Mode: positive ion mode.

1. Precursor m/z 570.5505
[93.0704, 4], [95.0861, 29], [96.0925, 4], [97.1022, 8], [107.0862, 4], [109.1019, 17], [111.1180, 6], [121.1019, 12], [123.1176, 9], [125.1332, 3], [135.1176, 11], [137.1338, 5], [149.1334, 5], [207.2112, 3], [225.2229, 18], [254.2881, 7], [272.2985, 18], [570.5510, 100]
By mass alone: 149.1334 C11H17+, 137.1338 C10H17+, 135.1176 C10H15+, 125.1332 C9H17+, 123.1176 C9H15+, 121.1019 C9H13+, 111.1180 C8H15+, 109.1019 C8H13+, 107.0862 C8H11+, 97.1022 C7H13+, 95.0861 C7H11+, 93.0704 C7H9+. RT = 14.4 min

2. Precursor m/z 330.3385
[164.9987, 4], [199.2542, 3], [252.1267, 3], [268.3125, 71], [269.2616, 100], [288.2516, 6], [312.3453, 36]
Ion formula C20H44NO2+; adduct and structure open. Much of the strong signal is not assigned to this ion. RT = 14.7 min

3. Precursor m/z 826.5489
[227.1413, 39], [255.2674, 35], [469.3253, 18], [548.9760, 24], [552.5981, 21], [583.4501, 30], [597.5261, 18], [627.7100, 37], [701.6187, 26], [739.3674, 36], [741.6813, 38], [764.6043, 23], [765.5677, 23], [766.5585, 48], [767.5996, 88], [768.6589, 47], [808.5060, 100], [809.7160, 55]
Ion formula probably C41H81NO13P+. Another ion of the same compound would help confirm this. RT = 14.9 min

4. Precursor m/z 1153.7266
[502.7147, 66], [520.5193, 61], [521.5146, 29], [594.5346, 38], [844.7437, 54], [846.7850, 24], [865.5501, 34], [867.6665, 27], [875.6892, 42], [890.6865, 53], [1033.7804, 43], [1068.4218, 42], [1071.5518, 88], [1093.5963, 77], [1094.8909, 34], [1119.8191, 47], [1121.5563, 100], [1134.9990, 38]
Ion formula probably C57H105N2O21+. Much of the strong signal is not assigned to this ion. RT = 14.3 min

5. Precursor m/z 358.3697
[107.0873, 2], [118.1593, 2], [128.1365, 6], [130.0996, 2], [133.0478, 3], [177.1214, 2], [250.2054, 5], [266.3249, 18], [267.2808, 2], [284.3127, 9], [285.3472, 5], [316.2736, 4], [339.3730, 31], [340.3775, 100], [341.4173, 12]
Ion formula probably C22H48NO2+. Much of the strong signal is not assigned to this ion. RT = 14.3 min

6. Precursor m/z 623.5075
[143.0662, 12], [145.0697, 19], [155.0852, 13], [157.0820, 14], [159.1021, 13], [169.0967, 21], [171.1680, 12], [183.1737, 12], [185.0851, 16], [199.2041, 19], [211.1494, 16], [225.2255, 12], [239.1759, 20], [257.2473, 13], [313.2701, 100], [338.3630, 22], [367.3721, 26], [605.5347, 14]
Ion formula C41H67O4+; adduct and structure open. A better scan would help confirm this. Much of the strong signal is not assigned to this ion. RT = 14.8 min

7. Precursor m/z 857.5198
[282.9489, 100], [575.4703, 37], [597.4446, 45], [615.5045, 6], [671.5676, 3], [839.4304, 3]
Ion formula probably C43H79NaO13P+. A better scan would help confirm this. RT = 15.0 min

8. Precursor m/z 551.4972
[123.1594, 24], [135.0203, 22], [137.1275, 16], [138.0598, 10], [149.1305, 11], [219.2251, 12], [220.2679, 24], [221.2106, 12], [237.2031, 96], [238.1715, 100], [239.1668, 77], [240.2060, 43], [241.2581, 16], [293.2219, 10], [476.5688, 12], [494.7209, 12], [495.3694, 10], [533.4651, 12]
Ion formula probably C35H65O4+. What was isolated is the M+2 isotope of that ion. RT = 14.9 min

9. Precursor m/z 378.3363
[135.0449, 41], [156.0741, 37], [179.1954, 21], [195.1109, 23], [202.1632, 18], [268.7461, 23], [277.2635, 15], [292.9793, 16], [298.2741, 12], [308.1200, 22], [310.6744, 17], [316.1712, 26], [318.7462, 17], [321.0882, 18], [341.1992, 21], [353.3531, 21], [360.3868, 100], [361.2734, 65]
Ion formula probably C22H45NNaO2+. Another ion of the same compound would help confirm this. Much of the strong signal is not assigned to this ion. RT = 14.5 min

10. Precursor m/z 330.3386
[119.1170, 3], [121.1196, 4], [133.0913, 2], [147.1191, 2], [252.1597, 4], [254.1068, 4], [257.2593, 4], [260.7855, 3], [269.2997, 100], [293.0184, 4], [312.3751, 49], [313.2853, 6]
Ion formula probably C20H44NO2+. Much of the strong signal is not assigned to this ion. RT = 14.5 min

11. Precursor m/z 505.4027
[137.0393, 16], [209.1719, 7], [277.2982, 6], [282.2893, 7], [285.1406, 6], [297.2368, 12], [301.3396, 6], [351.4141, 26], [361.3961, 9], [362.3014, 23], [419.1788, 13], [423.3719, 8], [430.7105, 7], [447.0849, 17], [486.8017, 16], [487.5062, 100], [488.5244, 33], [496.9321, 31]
Ion formula probably C30H53N2O4+. A better scan would help confirm this. Much of the strong signal is not assigned to this ion. RT = 15.1 min

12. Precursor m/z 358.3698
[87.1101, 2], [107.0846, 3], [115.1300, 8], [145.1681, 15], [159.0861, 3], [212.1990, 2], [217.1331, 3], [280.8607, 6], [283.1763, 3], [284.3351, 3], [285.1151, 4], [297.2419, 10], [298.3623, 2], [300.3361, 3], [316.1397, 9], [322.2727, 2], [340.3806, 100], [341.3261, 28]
Ion formula probably C22H48NO2+. RT = 14.5 min

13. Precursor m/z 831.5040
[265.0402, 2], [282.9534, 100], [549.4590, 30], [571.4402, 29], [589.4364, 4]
Ion formula probably C41H77NaO13P+. A better scan would help confirm this. RT = 14.9 min

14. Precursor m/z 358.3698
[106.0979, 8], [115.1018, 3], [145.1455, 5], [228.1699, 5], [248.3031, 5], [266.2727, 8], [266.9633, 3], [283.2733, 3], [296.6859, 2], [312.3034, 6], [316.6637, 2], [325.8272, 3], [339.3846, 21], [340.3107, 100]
Ion formula probably C22H48NO2+. Much of the strong signal is not assigned to this ion. RT = 15.2 min

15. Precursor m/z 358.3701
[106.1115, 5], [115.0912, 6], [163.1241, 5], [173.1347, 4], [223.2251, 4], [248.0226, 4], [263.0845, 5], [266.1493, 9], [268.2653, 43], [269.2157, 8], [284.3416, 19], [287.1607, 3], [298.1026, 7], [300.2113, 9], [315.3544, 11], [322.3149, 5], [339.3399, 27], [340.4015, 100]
Ion formula probably C22H48NO2+. RT = 14.8 min

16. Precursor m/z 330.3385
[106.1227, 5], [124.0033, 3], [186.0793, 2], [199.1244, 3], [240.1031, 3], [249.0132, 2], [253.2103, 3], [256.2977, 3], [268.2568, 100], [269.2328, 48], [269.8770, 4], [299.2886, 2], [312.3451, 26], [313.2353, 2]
Ion formula C20H44NO2+; adduct and structure open. A better scan would help confirm this. Much of the strong signal is not assigned to this ion. RT = 14.9 min

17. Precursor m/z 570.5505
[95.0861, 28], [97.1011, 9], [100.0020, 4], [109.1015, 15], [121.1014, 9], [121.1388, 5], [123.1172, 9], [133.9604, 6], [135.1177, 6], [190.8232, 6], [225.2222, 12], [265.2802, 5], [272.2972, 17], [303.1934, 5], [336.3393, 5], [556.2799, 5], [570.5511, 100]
By mass alone: 135.1177 C10H15+, 123.1172 C9H15+, 121.1014 C9H13+, 109.1015 C8H13+, 97.1011 C7H13+, 95.0861 C7H11+. RT = 14.6 min

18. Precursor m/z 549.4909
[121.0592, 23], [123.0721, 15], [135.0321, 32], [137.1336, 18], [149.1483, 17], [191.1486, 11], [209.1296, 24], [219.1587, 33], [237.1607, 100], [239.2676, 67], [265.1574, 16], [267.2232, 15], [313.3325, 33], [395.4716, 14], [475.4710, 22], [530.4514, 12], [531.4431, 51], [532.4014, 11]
Ion formula probably C35H65O4+. A better scan would help confirm this. Much of the strong signal is not assigned to this ion. RT = 15.0 min

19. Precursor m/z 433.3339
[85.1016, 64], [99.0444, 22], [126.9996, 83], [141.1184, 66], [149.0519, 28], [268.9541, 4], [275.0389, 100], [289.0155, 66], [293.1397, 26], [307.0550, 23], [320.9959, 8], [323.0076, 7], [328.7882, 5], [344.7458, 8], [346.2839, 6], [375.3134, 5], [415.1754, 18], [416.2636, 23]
Ion formula probably C27H45O4+. A better scan would help confirm this. Much of the strong signal is not assigned to this ion. RT = 14.8 min

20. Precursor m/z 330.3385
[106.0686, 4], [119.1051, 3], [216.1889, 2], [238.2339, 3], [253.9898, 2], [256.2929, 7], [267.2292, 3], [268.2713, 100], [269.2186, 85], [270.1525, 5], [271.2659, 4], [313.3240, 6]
Ion formula C20H44NO2+; adduct and structure open. A better scan would help confirm this. Much of the strong signal is not assigned to this ion. RT = 15.2 min

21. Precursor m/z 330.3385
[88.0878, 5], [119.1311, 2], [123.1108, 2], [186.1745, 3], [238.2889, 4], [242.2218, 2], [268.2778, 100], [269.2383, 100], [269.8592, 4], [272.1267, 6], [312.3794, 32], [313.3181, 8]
Ion formula probably C20H44NO2+. A better scan would help confirm this. Much of the strong signal is not assigned to this ion. RT = 14.4 min

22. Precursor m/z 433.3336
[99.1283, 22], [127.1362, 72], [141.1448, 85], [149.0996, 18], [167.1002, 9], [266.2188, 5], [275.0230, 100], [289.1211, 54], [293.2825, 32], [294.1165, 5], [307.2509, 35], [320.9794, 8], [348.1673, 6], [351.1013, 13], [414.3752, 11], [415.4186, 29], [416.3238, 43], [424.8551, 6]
Ion formula probably C27H45O4+. A better scan would help confirm this. Much of the strong signal is not assigned to this ion. RT = 14.5 min

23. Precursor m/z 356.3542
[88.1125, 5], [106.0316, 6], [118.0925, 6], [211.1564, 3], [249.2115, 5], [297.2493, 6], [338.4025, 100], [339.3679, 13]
Ion formula C22H46NO2+; adduct and structure open. Much of the strong signal is not assigned to this ion. RT = 15.3 min

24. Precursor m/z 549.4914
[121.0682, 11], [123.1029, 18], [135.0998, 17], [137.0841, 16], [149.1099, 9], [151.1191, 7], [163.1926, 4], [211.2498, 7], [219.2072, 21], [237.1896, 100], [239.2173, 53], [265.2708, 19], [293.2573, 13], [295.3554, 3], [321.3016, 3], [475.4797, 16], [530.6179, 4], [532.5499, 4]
Ion formula probably C35H65O4+. A better scan would help confirm this. Much of the strong signal is not assigned to this ion. RT = 14.8 min

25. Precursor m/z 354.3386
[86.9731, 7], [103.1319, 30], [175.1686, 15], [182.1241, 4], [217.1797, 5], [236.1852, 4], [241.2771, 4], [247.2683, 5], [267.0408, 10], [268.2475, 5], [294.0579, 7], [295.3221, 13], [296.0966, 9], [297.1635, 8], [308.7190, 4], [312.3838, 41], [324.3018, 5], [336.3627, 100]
Ion formula probably C22H44NO2+. Much of the strong signal is not assigned to this ion. RT = 14.5 min

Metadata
Organism: Homo sapiens
Acquired on: LTQ Orbitrap Velos
Sample metadata: treatment: viral protein M plasmid; time: 48 h; strain: HEK293T; material: cells
Dataset: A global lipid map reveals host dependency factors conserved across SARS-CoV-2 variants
